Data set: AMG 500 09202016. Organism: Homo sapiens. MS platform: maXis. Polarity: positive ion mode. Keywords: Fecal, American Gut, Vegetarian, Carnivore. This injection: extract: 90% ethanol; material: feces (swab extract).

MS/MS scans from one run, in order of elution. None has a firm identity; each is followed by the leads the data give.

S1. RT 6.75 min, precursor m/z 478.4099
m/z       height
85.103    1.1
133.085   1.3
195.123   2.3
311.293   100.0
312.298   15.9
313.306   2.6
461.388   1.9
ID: The ion is C26H56NO6+. Much of the strong signal is not assigned to this ion.

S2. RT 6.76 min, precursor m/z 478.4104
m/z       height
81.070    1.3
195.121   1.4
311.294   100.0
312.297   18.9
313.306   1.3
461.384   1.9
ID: The ion is C26H56NO6+. Much of the strong signal is not assigned to this ion.

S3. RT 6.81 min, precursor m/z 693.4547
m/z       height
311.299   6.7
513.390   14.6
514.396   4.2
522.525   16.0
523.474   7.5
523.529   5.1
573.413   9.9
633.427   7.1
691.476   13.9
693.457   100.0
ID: Mass differences fit C6H12O6 to 513.390.

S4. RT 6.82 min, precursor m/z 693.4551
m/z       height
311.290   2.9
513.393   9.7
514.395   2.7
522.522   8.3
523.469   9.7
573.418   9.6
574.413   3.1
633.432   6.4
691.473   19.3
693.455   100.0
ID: Tentative composition C37H66NaO10+. Another ion of the same compound would help confirm this.

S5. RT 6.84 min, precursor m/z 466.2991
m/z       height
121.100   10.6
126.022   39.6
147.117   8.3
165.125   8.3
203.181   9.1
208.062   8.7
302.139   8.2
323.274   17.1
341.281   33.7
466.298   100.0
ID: The ion is C26H44NO4S+.

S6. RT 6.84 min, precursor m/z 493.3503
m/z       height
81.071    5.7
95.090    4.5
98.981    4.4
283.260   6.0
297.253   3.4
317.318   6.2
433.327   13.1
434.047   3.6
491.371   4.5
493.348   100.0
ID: Tentative composition C27H50NaO6+.

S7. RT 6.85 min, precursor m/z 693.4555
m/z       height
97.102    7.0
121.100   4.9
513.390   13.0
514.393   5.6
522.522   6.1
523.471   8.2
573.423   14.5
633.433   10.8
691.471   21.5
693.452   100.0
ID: The ion is C37H66NaO10+. Another ion of the same compound would help confirm this.

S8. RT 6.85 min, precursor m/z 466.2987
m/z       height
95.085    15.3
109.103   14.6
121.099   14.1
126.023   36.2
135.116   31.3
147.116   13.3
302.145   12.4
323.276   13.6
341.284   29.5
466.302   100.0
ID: Low-mass fragments fit 147.116 C11H15+, 95.085 C7H11+.

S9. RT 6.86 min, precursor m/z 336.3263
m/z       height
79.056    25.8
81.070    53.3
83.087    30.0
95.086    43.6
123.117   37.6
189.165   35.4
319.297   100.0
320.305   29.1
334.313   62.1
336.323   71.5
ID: Low-mass fragments fit 123.117 C9H15+, 95.086 C7H11+, 81.070 C6H9+.

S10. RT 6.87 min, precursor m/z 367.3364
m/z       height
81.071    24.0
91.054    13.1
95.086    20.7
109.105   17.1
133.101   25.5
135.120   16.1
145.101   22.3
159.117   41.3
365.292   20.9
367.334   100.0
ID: [M+H-2H2O]+ of C27H46O2; a weak lead is 22R-hydroxycholesterol (LMST01010086), CC(C)CCC(O)C(C)C1CCC2C3CC=C4CC(O)CCC4(C)C3CCC12C or something close to it.

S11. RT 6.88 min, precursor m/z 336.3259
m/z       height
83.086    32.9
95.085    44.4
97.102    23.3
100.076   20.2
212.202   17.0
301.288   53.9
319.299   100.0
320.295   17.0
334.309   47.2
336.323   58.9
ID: Mass differences fit NH3 to 319.299, H2O + NH3 to 301.288. Low-mass fragments fit 100.076 C5H10NO+, 95.085 C7H11+.

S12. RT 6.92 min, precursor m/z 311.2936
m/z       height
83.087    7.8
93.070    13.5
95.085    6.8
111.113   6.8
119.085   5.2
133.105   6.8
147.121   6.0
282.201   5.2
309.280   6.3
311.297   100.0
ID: Low-mass fragments fit 95.085 C7H11+, 93.070 C7H9+.

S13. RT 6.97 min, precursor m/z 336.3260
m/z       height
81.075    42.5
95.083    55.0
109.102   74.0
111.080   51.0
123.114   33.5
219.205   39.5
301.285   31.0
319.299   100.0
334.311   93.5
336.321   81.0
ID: Ranked ion formulas (unconfirmed): C22H42NO+ (38% of fragment height). The first would be C22H41NO as [M+H]+. If C22H42NO+: assigned ions: 319.299 C22H39O+, 111.080 C7H11O+, 109.102 C8H13+. Mass differences fit NH3 to 319.299.

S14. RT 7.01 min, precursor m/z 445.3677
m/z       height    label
149.097   7.4       C10H13O+
164.082   7.7
165.091   100.0     C10H13O2+
166.094   6.8
177.090   6.9
191.105   7.6
205.121   13.7
427.357   62.2      C29H47O2+ (H2O lost)
428.364   69.3      C29H48O2+•
429.368   13.3
ID: Ion C29H49O3+, likely [M+H]+ of C29H48O3; structure open.
Chance of each structure for C29H48O3 [M+H]+: 0.04 Cc1c(C)c2c(c(C)c1O)CC(=O)C(C)(CCCC(C)CCCC(C)CCCC(C)C)O2 | 0.03 Cc1c(C)c2c(c(C)c1O)CCC(C)(CCCC(C)CCCC(C)CCCC(C)C=O)O2 (in silico) | 0.03 Cc1c(C)c2c(c(C)c1O)CCC(C)(CCCC(C)CCCC(C)CCCC1(C)CO1)O2 (in silico) | 0.90 something else

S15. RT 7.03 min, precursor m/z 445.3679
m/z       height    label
83.084    8.2
109.104   7.4
149.097   11.9      C10H13O+
164.082   15.3      C10H12O2+•
165.091   100.0     C10H13O2+
191.105   7.8
205.122   13.3      C13H17O2+
427.357   55.8      C29H47O2+ (H2O lost)
428.363   33.2      C29H48O2+•
429.365   14.1
ID: Ion C29H49O3+, likely [M+H]+ of C29H48O3; structure open.
Chance of each structure for C29H48O3 [M+H]+: 0.04 Cc1c(C)c2c(c(C)c1O)CC(=O)C(C)(CCCC(C)CCCC(C)CCCC(C)C)O2 | 0.03 Cc1c(C)c2c(c(C)c1O)CCC(C)(CCCC(C)CCCC(C)CCCC(C)C=O)O2 (in silico) | 0.03 Cc1c(C)c2c(c(C)c1O)CCC(C)(CCCC(C)CCCC(C)CCCC1(C)CO1)O2 (in silico) | 0.90 something else

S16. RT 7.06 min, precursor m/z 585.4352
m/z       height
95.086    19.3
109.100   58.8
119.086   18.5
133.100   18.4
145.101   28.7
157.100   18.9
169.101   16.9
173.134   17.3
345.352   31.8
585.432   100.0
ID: Low-mass fragments fit 169.101 C13H13+, 145.101 C11H13+, 119.086 C9H11+, 95.086 C7H11+.

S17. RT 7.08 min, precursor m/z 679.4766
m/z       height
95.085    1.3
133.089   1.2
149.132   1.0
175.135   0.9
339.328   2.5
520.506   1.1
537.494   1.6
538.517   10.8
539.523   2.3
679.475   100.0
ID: Low-mass fragments fit 149.132 C11H17+.

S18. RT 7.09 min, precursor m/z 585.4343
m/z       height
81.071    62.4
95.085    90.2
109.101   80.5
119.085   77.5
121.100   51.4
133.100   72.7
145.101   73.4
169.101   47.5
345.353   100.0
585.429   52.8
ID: Low-mass fragments fit 169.101 C13H13+, 145.101 C11H13+, 121.100 C9H13+, 119.085 C9H11+, 109.101 C8H13+.

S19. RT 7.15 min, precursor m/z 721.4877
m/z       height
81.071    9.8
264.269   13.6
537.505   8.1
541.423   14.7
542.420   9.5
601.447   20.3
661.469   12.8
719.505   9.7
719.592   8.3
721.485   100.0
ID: Ion C41H69O10+, likely [M+H]+ of C41H68O10; structure open.

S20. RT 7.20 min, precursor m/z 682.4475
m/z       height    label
95.085    20.5      C7H11+
109.101   23.0      C8H13+
138.055   41.2      C7H8NO2+
189.163   56.3      C14H21+
203.180   39.9      C15H23+
405.351   64.5      C30H45+
423.362   83.9      C30H47O+
424.363   23.4
527.388   100.0     C37H51O2+
528.392   45.5
ID: [M+H]+ of C44H59NO5; a weak lead is 7-Epizucchini factor A, CC1(COC(=O)c2ccccc2)CCC2(C)CCC3(C)C4=C(CCC3(C)C2C1)C1(C)CCC(OC(=O)c2ccc(N)cc2)C(C)(C)C1CC4O or something close to it.
Chance of each structure for C44H59NO5 [M+H]+: 0.42 7-Epizucchini factor A, CC1(COC(=O)c2ccccc2)CCC2(C)CCC3(C)C4=C(CCC3(C)C2C1)C1(C)CCC(OC(=O)c2ccc(N)cc2)C(C)(C)C1CC4O | 0.58 something else

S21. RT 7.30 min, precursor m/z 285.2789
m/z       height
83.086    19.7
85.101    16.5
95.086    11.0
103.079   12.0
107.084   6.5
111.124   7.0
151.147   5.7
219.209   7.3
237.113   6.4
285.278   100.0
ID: The ion is C18H37O2+.

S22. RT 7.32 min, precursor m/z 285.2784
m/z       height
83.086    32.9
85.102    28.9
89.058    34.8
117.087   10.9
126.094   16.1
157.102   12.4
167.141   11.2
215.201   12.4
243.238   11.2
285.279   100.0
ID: Ion C18H37O2+, likely [M+H]+ of C18H36O2; structure open.

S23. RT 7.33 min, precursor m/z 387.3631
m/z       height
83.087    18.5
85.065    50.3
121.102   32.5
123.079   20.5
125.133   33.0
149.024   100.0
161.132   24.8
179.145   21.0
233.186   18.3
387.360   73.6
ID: Tentative composition C27H47O+. This scan alone may not settle the call.

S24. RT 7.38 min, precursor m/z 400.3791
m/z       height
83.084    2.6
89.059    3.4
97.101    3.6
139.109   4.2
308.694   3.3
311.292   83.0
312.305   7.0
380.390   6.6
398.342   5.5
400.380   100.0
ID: Tentative composition C24H50NO3+. This scan alone may not settle the call.

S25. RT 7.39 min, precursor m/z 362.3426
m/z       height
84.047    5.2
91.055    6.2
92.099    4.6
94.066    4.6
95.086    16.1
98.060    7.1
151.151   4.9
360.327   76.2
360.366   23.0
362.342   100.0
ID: Tentative composition C24H44NO+. This scan alone may not settle the call.

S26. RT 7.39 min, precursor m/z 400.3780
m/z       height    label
83.086    3.1
85.103    6.7
126.023   3.3
135.119   2.9
143.081   3.1
299.160   3.2
311.295   97.4      C20H39O2+ (C4H11NO lost)
312.300   15.5
398.346   7.0
400.378   100.0     C24H50NO3+ (precursor)
ID: Tentative composition C24H50NO3+. This scan alone may not settle the call.

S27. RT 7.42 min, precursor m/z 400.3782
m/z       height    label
83.088    5.5
93.069    5.3
111.117   7.5       C8H15+
159.116   5.8
311.294   95.4      C20H39O2+ (C4H11NO lost)
312.295   30.2
338.341   6.7       C22H44NO+ (C2H6O2 lost)
339.347   5.3
383.332   12.2
400.380   100.0     C24H50NO3+ (precursor)
ID: Tentative composition C24H50NO3+.

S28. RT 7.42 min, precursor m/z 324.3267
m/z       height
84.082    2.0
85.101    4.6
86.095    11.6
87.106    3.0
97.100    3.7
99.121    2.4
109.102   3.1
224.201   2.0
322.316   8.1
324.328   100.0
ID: Tentative composition C21H42NO+.

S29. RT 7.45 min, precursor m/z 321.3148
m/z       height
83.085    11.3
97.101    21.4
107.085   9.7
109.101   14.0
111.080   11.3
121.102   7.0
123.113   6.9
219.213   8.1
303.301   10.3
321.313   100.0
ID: Ranked ion formulas (unconfirmed): C22H41O+ (31% of fragment height). If C22H41O+: fragments: 121.102 C9H13+, 111.080 C7H11O+, 109.101 C8H13+, 107.085 C8H11+, 97.101 C7H13+, 83.085 C6H11+.

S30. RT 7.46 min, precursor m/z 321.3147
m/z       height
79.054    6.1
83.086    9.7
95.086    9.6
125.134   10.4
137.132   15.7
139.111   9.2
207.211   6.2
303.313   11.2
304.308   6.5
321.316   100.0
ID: The ion is C22H41O+.
